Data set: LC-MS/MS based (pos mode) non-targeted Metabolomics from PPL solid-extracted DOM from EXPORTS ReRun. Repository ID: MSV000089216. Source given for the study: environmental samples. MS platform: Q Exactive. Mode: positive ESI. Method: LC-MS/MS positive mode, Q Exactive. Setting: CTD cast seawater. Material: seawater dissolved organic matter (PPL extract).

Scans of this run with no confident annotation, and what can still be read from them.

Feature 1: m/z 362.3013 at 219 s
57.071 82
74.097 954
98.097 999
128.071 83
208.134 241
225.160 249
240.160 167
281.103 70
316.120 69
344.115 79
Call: Low-mass fragments fit 128.071 C6H10NO2+, 98.097 C6H12N+, 74.097 C4H12N+. Candidate ion formulas, none certain: C18H40N3O4+ (score 0.27, explains 42%). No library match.

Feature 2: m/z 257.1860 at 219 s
81.070 132 C6H9+
98.097 999 C6H12N+
100.076 97 C5H10NO+
183.118 74
197.096 74
208.134 117 C12H18NO2+
211.112 172
212.164 156
229.122 70
240.158 117
Call: Ion C13H25N2O3+, likely [M+H]+ of C13H24N2O3; structure open.

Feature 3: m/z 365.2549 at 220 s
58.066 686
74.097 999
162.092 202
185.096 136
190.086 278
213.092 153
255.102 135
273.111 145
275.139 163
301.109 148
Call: Low-mass fragments fit 74.097 C4H12N+. Formula: undetermined. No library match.

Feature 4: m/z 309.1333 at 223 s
145.101 721 C11H13+
157.101 666 C12H13+
161.096 681 C11H13O+
173.096 696 C12H13O+
175.075 892 C11H11O2+
189.091 816 C12H13O2+
203.106 772 C13H15O2+
217.086 684 C13H13O3+
217.121 821
245.116 999
Call: Ion C16H21O6+, likely [M+H]+ of C16H20O6; structure open.
Possible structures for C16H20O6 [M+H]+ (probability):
  Cornexistin, CC=C1CC2=C(C(=O)OC2=O)C(CCC)C(O)C(=O)CC1O, p=14%
  none of these, p=86%

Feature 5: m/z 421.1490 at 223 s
74.097 999
109.065 330 C7H9O+
183.117 283 C14H15+
211.112 275 C15H15O+
251.105 302
269.116 318
311.128 397 C19H19O4+
385.131 297
403.147 327
421.153 588 C21H25O9+ (precursor)
Call: Best ion formula, uncertain: C21H25O9+. A better scan would help confirm this.

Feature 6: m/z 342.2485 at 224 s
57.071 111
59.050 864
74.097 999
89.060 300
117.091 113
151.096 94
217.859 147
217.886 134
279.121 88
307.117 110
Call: Low-mass fragments fit 117.091 C6H13O2+, 89.060 C4H9O2+. Possible markers: 89.060 (polyethylene glycol unit). Formula: undetermined. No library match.

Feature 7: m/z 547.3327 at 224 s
74.097 123
87.045 99 C4H7O2+
89.060 999 C4H9O2+
107.071 30
133.086 389 C6H13O3+
177.112 59 C8H17O4+
216.962 128
216.989 65
226.891 21
303.331 41
Call: Likely dodecaethylene glycol, OCCOCCOCCOCCOCCOCCOCCOCCOCCOCCOCCOCCO (C24H50O13, [M+H]+). Class: Organooxygen compounds.
Possible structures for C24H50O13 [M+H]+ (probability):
  dodecaethylene glycol, OCCOCCOCCOCCOCCOCCOCCOCCOCCOCCOCCOCCO, p=82%
  none of these, p=18%

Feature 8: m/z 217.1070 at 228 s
55.055 150 C4H7+
83.050 251 C5H7O+
89.060 137 C4H9O2+
101.060 170 C5H9O2+
111.044 725 C6H7O2+
127.075 62 C7H11O2+
129.055 144 C6H9O3+
155.070 999 C8H11O3+
173.081 626 C8H13O4+
217.107 346 C10H17O5+ (precursor)
Call: Tentatively Lactone G (AA-DEG), O=C1CCCCC(=O)OCCOCCO1 (C10H16O5, [M+H]+).
Possible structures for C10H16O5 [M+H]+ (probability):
  Lactone G (AA-DEG), O=C1CCCCC(=O)OCCOCCO1, p=52%
  none of these, p=48%

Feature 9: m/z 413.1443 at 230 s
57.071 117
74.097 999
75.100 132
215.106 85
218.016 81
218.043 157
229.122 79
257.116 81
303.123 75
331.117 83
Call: Best ion formula, uncertain: C19H25O10+. Much of the strong signal is not assigned to this ion.

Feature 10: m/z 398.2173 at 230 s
57.071 101 C4H9+
58.066 125 C3H8N+
74.097 999 C4H12N+
195.150 36
271.132 27
299.127 27
317.139 30
345.133 29
363.145 33
381.156 26
Call: Best ion formula, uncertain: C20H32NO7+.

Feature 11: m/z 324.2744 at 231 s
57.071 90 C4H9+
59.050 197 C3H7O+
74.097 999
218.910 111
260.094 62
260.129 55
278.103 63
278.139 76
306.096 56
306.135 124
Call: Best ion formula, uncertain: C16H38NO5+.

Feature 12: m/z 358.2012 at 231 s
57.070 49 C4H9+
74.097 464 C4H12N+
148.112 999 C10H14N+
217.918 79
257.116 33
277.105 25
295.117 25
323.111 27
326.174 25
358.200 562 C21H28NO4+ (precursor)
Call: Best ion formula, uncertain: C21H28NO4+.

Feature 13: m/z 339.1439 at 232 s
74.097 999
159.117 241 C12H15+
173.096 278 C12H13O+
177.092 249 C11H13O2+
187.111 247 C13H15O+
201.091 275 C13H13O2+
215.106 322
229.122 298 C15H17O2+
275.127 368
321.136 269
Call: Ion C17H23O7+, likely [M+H]+ of C17H22O7; structure open.

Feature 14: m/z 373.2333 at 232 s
74.097 86 C4H12N+
100.112 136 C6H14N+
111.044 79 C6H7O2+
114.092 999 C6H12NO+
128.071 81 C6H10NO2+
182.154 234 C11H20NO+
210.149 553 C12H20NO2+
228.160 127 C12H22NO3+
242.139 64 C12H20NO4+
337.212 82
Call: [M+H]+ of C18H32N2O6; a weak lead is O=C(O)CCCCC(=O)NCCCCCCNC(=O)CCCCC(=O)O or something close to it. Class: Carboxylic acids and derivatives.
Possible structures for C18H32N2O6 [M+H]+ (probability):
  O=C(O)CCCCC(=O)NCCCCCCNC(=O)CCCCC(=O)O, p=25%
  none of these, p=75%

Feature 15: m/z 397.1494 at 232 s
57.071 153 C4H9+
74.097 999
177.091 150 C11H13O2+
185.096 142
199.112 169 C14H15O+
217.865 207
241.122 150 C16H17O2+
245.117 187 C15H17O3+
315.124 177 C18H19O5+
333.133 151 C18H21O6+
Call: Ion C19H25O9+, likely [M+H]+ of C19H24O9; structure open.

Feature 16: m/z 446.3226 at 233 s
57.070 74 C4H9+
74.097 999 C4H12N+
114.092 347 C6H12NO+
210.148 106
217.791 156
228.159 44 C12H22NO3+
242.138 70
303.336 48
355.221 54
373.233 70
Call: [M+NH4]+ of C22H40N2O6; a weak lead is O=C(O)CCCCCC(=O)NCCCCCCCCNC(=O)CCCCCC(=O)O or something close to it.

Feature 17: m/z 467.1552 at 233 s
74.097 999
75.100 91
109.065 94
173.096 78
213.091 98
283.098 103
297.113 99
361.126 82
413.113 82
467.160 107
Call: Low-mass fragments fit 109.065 C7H9O+, 74.097 C4H12N+. Formula: undetermined. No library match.

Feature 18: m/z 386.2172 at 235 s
57.071 109 C4H9+
59.050 72 C3H7O+
74.097 999 C4H12N+
89.060 35
114.092 277 C6H12NO+
219.945 68
227.176 89
287.128 41 C17H19O4+
305.138 34
351.145 39
Call: Best ion formula, uncertain: C19H32NO7+. Another ion of the same compound would help confirm this.

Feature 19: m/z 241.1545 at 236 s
58.066 66 C3H8N+
86.060 59 C4H8NO+
135.080 228 C9H11O+
149.097 77 C10H13O+
177.091 59 C11H13O2+
181.086 999 C10H13O3+
181.133 114 C10H17N2O+
195.100 103
195.118 61
241.154 804 C12H21N2O3+ (precursor)
Call: Best ion formula, uncertain: C12H21N2O3+.

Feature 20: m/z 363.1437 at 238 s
74.097 577
157.101 476 C12H13+
185.096 467 C13H13O+
211.111 569
257.118 637 C16H17O3+
271.134 681 C17H19O3+
299.130 750
317.139 651 C18H21O5+
345.142 548
363.146 999 C19H23O7+ (precursor)
Call: Ion C19H23O7+, likely [M+H]+ of C19H22O7; structure open.
Possible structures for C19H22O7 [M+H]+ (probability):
  Nagilactone C, CC(C)c1oc(=O)cc2c1C(O)C1OC(=O)C3(C)C(O)C4OC4C2(C)C13, p=12%
  none of these, p=88%

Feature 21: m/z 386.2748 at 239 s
57.071 116 C4H9+
59.050 684 C3H7O+
74.097 999
89.060 396 C4H9O2+
103.076 69 C5H11O2+
117.091 98 C6H13O2+
133.086 149 C6H13O3+
147.102 52 C7H15O3+
195.122 89 C8H19O5+
305.136 64
Call: Best ion formula, uncertain: C17H40NO8+.

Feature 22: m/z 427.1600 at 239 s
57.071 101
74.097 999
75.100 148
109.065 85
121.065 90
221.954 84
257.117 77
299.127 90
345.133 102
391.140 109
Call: Best ion formula, uncertain: C20H27O10+. Much of the strong signal is not assigned to this ion.

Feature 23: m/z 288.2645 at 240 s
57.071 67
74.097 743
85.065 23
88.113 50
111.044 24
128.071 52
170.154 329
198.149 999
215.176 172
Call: Low-mass fragments fit 170.154 C10H20NO+, 74.097 C4H12N+. Candidate ion formulas, none certain: C15H34N3O2+ (score 0.41, explains 66%). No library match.

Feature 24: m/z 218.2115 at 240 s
57.071 40 C4H9+
70.066 48 C4H8N+
71.086 29 C5H11+
88.076 134 C4H10NO+
102.092 43 C5H12NO+
106.087 84 C4H12NO2+
156.073 9
174.186 13 C10H24NO+
200.201 101 C12H26NO+
218.211 999 C12H28NO2+ (precursor)
Call: Tentatively 2-[2-hydroxyethyl(octyl)amino]ethanol, CCCCCCCCN(CCO)CCO (C12H27NO2, [M+H]+). Class: Organonitrogen compounds.
Possible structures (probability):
  2-[2-hydroxyethyl(octyl)amino]ethanol, CCCCCCCCN(CCO)CCO as [M+H]+, p=59%
  Dodecanoic acid, CCCCCCCCCCCC(=O)O as [M+NH4]+, p=7%
  none of these, p=34%

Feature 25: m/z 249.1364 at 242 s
69.071 163 C5H9+
100.076 104 C5H10NO+
122.073 147 C5H13ClN+
128.071 115 C6H10NO2+
157.101 97
161.096 105
189.090 104
203.106 157
204.115 999 C10H19ClNO+
232.110 906 C11H19ClNO2+
Call: Ion C11H22ClN2O2+, likely [M+H]+ of C11H21ClN2O2; structure open.
Possible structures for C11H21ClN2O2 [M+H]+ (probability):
  NC(=O)CCCCC(=O)NCCCCCCl (in silico), p=17%
  none of these, p=83%

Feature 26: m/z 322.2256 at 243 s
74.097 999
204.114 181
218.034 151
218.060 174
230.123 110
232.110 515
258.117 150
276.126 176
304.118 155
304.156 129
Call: Low-mass fragments fit 74.097 C4H12N+. Formula: undetermined. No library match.

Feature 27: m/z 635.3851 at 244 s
73.973 57
74.097 199
77.893 60
87.044 181 C4H7O2+
89.060 999 C4H9O2+
133.086 311 C6H13O3+
270.073 74
546.641 59
Call: Likely HO-PEG14-OH, OCCOCCOCCOCCOCCOCCOCCOCCOCCOCCOCCOCCOCCOCCO (C28H58O15, [M+H]+). Class: Organooxygen compounds.
Possible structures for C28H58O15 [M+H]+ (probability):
  HO-PEG14-OH, OCCOCCOCCOCCOCCOCCOCCOCCOCCOCCOCCOCCOCCOCCO, p=80%
  none of these, p=20%

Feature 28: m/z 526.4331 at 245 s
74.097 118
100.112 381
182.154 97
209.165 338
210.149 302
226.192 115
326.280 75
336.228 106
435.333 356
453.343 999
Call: Low-mass fragments fit 100.112 C6H14N+, 74.097 C4H12N+. Formula: undetermined. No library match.

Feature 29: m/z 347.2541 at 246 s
74.097 999 C4H12N+
114.092 849 C6H12NO+
157.101 203 C12H13+
185.096 203 C13H13O+
227.106 218
241.122 227
255.103 228
255.135 237
301.144 275
329.140 233
Call: Ion C17H35N2O5+, likely [M+NH4]+ of C17H31NO5; structure open. A better scan would help confirm this.

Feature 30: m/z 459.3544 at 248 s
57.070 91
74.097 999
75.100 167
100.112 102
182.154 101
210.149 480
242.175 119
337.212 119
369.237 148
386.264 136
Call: Low-mass fragments fit 100.112 C6H14N+, 74.097 C4H12N+, 57.070 C4H9+. Formula: undetermined. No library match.
